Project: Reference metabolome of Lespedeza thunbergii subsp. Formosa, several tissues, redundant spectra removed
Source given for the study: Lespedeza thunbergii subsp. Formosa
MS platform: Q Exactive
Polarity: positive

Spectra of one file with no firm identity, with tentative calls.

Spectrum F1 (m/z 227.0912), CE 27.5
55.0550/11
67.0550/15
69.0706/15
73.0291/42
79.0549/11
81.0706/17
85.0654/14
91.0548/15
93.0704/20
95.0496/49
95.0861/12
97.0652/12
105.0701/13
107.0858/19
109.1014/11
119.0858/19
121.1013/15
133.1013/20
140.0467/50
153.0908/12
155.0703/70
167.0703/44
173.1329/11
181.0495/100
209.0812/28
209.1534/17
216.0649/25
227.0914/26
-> Neutral losses: H2O to 209.0812, C2H6O to 181.0495, C2H4O2 to 167.0703, C5H8O4 to 95.0496. [M+H]+ of C11H14O5; best candidate, uncertain: COc1cc(C(=O)CCO)cc(OC)c1O. Likely class: Organooxygen compounds.
Ranked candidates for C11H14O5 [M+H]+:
- COc1cc(C(=O)CCO)cc(OC)c1O: 61%
- none of these: 39%

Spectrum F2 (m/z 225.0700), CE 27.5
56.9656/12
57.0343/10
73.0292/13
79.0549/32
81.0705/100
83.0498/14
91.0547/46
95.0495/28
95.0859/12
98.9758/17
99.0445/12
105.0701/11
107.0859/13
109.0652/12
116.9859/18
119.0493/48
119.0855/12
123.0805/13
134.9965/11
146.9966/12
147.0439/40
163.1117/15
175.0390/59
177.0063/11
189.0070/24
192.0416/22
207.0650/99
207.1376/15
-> Low-mass fragments fit 91.0547 C7H7+, 81.0705 C6H9+, 79.0549 C6H7+. Commonly read as 91.0547 (benzyl or tropylium), though other structures fit. Formula: undetermined. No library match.

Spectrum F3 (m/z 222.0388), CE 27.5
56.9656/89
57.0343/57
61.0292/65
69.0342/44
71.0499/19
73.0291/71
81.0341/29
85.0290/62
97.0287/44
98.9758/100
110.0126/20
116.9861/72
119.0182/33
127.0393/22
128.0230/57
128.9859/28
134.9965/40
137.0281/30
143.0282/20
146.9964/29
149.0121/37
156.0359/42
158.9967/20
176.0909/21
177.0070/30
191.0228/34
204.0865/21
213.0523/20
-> Low-mass fragments fit 97.0287 C5H5O2+, 85.0290 C4H5O2+, 73.0291 C3H5O2+. Formula: undetermined. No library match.
